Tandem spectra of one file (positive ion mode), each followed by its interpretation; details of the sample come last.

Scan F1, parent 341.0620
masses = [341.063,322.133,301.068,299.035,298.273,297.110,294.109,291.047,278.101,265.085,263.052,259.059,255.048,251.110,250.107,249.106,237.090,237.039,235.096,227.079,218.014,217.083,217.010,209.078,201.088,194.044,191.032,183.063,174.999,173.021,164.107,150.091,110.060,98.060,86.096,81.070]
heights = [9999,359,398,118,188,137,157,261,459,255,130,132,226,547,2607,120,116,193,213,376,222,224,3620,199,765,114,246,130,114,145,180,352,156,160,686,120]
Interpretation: Low-mass fragments fit 86.096 C5H12N+. RT = 3.3 min

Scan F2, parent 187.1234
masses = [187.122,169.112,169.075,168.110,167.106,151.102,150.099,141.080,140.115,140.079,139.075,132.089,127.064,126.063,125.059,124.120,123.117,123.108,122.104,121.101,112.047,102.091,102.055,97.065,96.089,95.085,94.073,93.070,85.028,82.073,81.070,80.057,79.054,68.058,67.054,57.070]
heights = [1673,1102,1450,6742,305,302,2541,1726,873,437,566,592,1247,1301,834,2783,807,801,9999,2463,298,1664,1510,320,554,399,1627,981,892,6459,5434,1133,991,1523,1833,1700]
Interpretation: Low-mass fragments fit 123.117 C9H15+, 93.070 C7H9+, 81.070 C6H9+, 79.054 C6H7+, 67.054 C5H7+, 57.070 C4H9+. RT = 3.4 min

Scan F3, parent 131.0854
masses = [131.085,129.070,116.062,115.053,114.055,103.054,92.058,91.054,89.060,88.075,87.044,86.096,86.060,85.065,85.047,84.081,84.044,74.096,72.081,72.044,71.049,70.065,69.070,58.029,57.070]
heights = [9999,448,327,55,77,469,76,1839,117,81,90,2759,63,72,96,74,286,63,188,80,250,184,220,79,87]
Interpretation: Neutral losses: C2H4 to 103.054. Low-mass fragments fit 129.070 C10H9+, 103.054 C8H7+, 91.054 C7H7+. RT = 3.3 min

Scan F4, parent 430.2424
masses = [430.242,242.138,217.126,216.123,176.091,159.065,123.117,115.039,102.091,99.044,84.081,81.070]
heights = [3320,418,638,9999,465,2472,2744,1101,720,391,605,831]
assignment = ["precursor","C12H20NO4+ (C9H16O4 lost)","","C10H18NO4+","C7H14NO4+","C7H11O4+ (piece *CCOC(=O)CCC(=O)OC)","C9H15+","C5H7O3+ (piece *C(=O)CCC(=O)OC)","C5H12NO+","","C5H10N+ tetrahydropyridinium (piperidine type)","C6H9+"]
Interpretation: [M+H]+ of C21H35NO8, probably COC(=O)CCC(=O)OCCN1C(C)(C)CC(OC(=O)CCC(=O)OC)CC1(C)C. Class: Carboxylic acids and derivatives. (p = 0.78). RT = 3.4 min.
Chance of each structure for C21H35NO8 [M+H]+: COC(=O)CCC(=O)OCCN1C(C)(C)CC(OC(=O)CCC(=O)OC)CC1(C)C (0.78); not listed (0.22)

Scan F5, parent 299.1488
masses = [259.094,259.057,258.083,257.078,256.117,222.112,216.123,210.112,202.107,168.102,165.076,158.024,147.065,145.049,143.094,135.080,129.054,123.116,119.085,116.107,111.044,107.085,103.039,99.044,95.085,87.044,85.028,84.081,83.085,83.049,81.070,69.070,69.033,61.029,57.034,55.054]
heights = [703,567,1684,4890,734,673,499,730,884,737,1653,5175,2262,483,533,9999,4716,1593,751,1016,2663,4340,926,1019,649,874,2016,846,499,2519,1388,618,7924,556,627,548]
assignment = ["","","","","","","","","","","C6H13O5+ (C9H10O lost)","","C6H11O4+ (C9H12O2 lost)","C6H9O4+ (C9H14O2 lost)","","C9H11O+ (C6H12O5 lost)","C6H9O3+ (C9H14O3 lost)","C9H15+ (C6H8O6 lost)","C9H11+ (C6H12O6 lost)","","C6H7O2+ (C9H16O4 lost)","C8H11+ (C7H12O6 lost)","C4H7O3+ (C11H16O3 lost)","C5H7O2+","C7H11+","C4H7O2+","C4H5O2+","","C6H11+","C5H7O+","C6H9+","C5H9+","C4H5O+","C2H5O2+","C3H5O+","C4H7+"]
Interpretation: Likely formula C15H22O6 ([M+H]+, ion C15H23O6+). (p = 0.80). RT = 3.4 min.
Chance of each structure for C15H22O6 [M+H]+: Cc1ccc(C2OC(CO)C(O)C(C(O)CO)O2)cc1C (0.20); Cc1ccc(C2OCC(O)C(C(O)C(O)CO)O2)cc1C (0.05); not listed (0.75)

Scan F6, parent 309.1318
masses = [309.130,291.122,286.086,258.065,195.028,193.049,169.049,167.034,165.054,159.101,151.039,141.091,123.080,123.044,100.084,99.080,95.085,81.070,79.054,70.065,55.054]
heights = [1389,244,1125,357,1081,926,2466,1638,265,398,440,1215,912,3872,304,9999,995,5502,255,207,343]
assignment = ["precursor","","","","C9H7O5+ (C7H14O lost)","C10H9O4+ (C6H12O2 lost)","C8H9O4+ (C8H12O2 lost)","C8H7O4+ (C8H14O2 lost)","","","C8H7O3+ (C8H14O3 lost)","C8H13O2+ (C8H8O4 lost)","C8H11O+ (C8H10O5 lost)","C7H7O2+ (C9H14O4 lost)","","C6H11O+","C7H11+","C6H9+","","",""]
Interpretation: Tentatively 11-Hydroxycurvularin, CC1CCCC(O)CC(=O)c2c(O)cc(O)cc2CC(=O)O1 (C16H20O6, [M+H]+). (p = 0.68). RT = 3.4 min.
Chance of each structure for C16H20O6 [M+H]+: 11-Hydroxycurvularin, CC1CCCC(O)CC(=O)c2c(O)cc(O)cc2CC(=O)O1 (0.68); Curvulone C, CC1CCCC(CC(=O)c2c(O)cc(O)cc2CC(=O)O)O1 (0.09); Sumalactone D, CC(O)C1CCCCC(=O)c2c(O)cc(O)cc2CC(=O)O1 (0.04); not listed (0.19)

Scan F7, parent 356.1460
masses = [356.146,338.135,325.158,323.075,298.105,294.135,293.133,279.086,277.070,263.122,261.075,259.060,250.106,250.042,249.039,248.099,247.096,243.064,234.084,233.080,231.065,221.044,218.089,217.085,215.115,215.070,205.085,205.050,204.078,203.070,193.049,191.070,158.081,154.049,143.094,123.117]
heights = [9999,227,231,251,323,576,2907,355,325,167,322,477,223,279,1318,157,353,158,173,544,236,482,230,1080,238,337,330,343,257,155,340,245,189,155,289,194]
assignment = ["precursor","C18H21NNaO4+ (H2O lost)","","","C15H17NNaO4+ (C3H6O lost)","","","","","","C14H13O5+ (C4H10NNa lost)","C14H11O5+ (C4H12NNa lost)","C13H16NO4+ (C5H7NaO lost)","","","","C14H15O4+ (C4H8NNaO lost)","C14H11O4+ (C4H12NNaO lost)","","C13H13O4+ (C5H10NNaO lost)","C13H11O4+ (C5H12NNaO lost)","C11H9O5+ (C7H14NNa lost)","","C13H13O3+ (C5H10NNaO2 lost)","","C13H11O3+ (C5H12NNaO2 lost)","C12H13O3+ (C6H10NNaO2 lost)","C11H9O4+ (C7H14NNaO lost)","C13H11NNa+ (C5H12O5 lost)","C12H11O3+ (C6H12NNaO2 lost)","C10H9O4+ (C8H14NNaO lost)","C11H11O3+ (C7H12NNaO2 lost)","C7H12NO3+ (C11H11NaO2 lost)","C7H8NO3+","","C9H15+"]
Interpretation: Likely formula C18H23NO5 ([M+Na]+, ion C18H23NNaO5+). Another ion of the same compound would help confirm this. (p = 0.81). RT = 3.3 min

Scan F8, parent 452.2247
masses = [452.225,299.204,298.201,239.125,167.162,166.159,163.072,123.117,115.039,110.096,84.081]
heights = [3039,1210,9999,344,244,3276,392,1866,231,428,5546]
assignment = ["precursor","","C16H28NO4+ (C5H7NaO4 lost)","","","C11H20N+","","C9H15+","","C7H12N+","C5H10N+"]
Interpretation: Tentatively COC(=O)CCC(=O)OCCN1C(C)(C)CC(OC(=O)CCC(=O)OC)CC1(C)C (C21H35NO8, [M+Na]+). (p = 0.52). RT = 3.4 min.
Chance of each structure for C21H35NO8 [M+Na]+: COC(=O)CCC(=O)OCCN1C(C)(C)CC(OC(=O)CCC(=O)OC)CC1(C)C (0.52); not listed (0.48)

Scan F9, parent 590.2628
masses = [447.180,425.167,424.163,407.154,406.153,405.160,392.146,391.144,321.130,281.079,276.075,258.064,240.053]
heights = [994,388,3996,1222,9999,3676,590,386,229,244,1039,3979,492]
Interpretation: Unknown. RT = 3.3 min

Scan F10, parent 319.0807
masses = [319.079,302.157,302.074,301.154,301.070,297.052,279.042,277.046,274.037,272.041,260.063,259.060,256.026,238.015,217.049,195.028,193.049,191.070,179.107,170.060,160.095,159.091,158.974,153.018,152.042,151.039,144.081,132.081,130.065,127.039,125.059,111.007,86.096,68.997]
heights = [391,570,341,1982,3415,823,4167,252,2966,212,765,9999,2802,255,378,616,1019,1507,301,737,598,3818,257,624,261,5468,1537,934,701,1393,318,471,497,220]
assignment = ["precursor","","","","C16H13O6+ (H2O lost)","","","","","","","C14H11O5+ (C2H4O2 lost)","","","","C9H7O5+ (C7H8O2 lost)","C10H9O4+ (piece *C1(O)CC(=O)c2c(C)cc(O)cc2O1)","C11H11O3+ (C5H4O4 lost)","","","","","","C7H5O4+ (C9H10O3 lost)","","C8H7O3+ (C8H8O4 lost)","","","","C6H7O3+ (piece *Cc1cc(O)cc(=O)o1)","","C5H3O3+ (piece *c1cc(O)cc(=O)o1)","",""]
Interpretation: [M+H]+ of C16H14O7, probably SEK-4b, Cc1cc(O)cc2c1C(=O)CC(O)(Cc1cc(O)cc(=O)o1)O2. (p = 0.84). RT = 3.3 min.
Chance of each structure for C16H14O7 [M+H]+: SEK-4b, Cc1cc(O)cc2c1C(=O)CC(O)(Cc1cc(O)cc(=O)o1)O2 (0.84); CC1(O)CC(=O)c2c(Cc3cc(O)cc(=O)o3)cc(O)cc2O1 (0.03); not listed (0.13)

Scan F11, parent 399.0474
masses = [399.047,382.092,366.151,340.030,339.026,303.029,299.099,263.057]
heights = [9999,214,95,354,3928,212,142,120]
assignment = ["precursor","","","","C13H14Cl2N2NaO3+ (C2H4O2 lost)","C12H13Cl2N2O3+ (C3H5NaO2 lost)","",""]
Interpretation: Likely formula C15H18Cl2N2O5 ([M+Na]+, ion C15H18Cl2N2NaO5+). Another ion of the same compound would help confirm this. (p = 0.74). RT = 3.3 min

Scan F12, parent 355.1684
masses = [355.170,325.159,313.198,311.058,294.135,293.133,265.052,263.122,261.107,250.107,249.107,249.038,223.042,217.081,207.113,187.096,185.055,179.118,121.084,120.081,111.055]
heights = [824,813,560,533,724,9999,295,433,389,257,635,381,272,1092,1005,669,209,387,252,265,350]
assignment = ["precursor","C11H22N6NaO4+ (CH2O lost)","","","","C10H18N6NaO3+ (C2H6O2 lost)","","C9H16N6NaO2+ (C3H8O3 lost)","","","C8H14N6NaO2+ (C4H10O3 lost)","","","C8H13N2O5+ (C4H11N4Na lost)","","","","","","",""]
Interpretation: Ion formula probably C12H24N6NaO5+. (p = 0.67). RT = 3.3 min.
Chance of each structure for C12H24N6O5 [M+Na]+: COCN(COC)c1nc(NCO)nc(N(COC)COC)n1 (0.20); COCNc1nc(N(CO)COC)nc(N(COC)COC)n1 (0.15); not listed (0.65)

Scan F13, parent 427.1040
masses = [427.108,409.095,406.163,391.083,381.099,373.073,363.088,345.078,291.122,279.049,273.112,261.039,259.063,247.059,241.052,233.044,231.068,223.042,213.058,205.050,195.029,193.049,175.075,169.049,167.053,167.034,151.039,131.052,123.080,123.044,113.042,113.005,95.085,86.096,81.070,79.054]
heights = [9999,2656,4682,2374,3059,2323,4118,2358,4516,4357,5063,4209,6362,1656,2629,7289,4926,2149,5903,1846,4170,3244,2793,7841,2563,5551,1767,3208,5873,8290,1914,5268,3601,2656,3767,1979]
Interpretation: Neutral losses: H2O to 409.095, 2 H2O to 391.083, CH2O2 to 381.099, CH2O2 + H2O to 363.088. Low-mass fragments fit 169.049 C8H9O4+, 123.080 C8H11O+, 123.044 C7H7O2+, 95.085 C7H11+, 86.096 C5H12N+, 81.070 C6H9+, 79.054 C6H7+. Formula candidates: C18H20N4NaO5S+ (95% of fragment height). RT = 3.4 min

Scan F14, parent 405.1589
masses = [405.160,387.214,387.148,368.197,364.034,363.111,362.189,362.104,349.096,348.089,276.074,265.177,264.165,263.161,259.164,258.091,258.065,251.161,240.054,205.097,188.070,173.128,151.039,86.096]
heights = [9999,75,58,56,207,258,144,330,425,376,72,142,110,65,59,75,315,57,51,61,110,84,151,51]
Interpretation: Neutral losses: H2O to 387.148, C4H8 to 349.096. Low-mass fragments fit 173.128 C8H17N2O2+, 86.096 C5H12N+. RT = 3.4 min

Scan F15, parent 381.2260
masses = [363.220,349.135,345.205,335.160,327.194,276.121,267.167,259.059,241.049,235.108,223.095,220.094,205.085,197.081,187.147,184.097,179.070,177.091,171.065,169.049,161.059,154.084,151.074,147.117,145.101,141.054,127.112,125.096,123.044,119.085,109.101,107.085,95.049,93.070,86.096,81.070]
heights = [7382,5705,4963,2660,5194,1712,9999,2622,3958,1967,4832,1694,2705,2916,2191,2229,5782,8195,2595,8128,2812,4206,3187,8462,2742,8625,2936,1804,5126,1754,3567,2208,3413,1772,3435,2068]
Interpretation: Neutral losses: 2 H2O to 345.205, 3 H2O to 327.194. Low-mass fragments fit 169.049 C8H9O4+, 147.117 C11H15+, 145.101 C11H13+, 141.054 C7H9O3+, 127.112 C8H15O+, 125.096 C8H13O+, 123.044 C7H7O2+, 119.085 C9H11+, 109.101 C8H13+, 107.085 C8H11+, 95.049 C6H7O+, 93.070 C7H9+, 86.096 C5H12N+, 81.070 C6H9+. RT = 3.3 min

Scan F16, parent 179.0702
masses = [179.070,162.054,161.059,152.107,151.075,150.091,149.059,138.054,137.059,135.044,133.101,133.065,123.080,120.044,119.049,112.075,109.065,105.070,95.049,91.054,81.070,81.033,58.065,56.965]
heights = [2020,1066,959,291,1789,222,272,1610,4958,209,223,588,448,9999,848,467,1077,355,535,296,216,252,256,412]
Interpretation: Likely formula C10H10O3 ([M+H]+, ion C10H11O3+). Much of the strong signal is not assigned to this ion. RT = 3.4 min

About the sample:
Source: Alternaria
MS platform: Q Exactive
Time: 3 weeks
Method: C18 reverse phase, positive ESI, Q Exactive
Material: fungal culture extract
Extract: ethyl acetate
Data set: Chemical and Genetic Fungal Diversity
Accession: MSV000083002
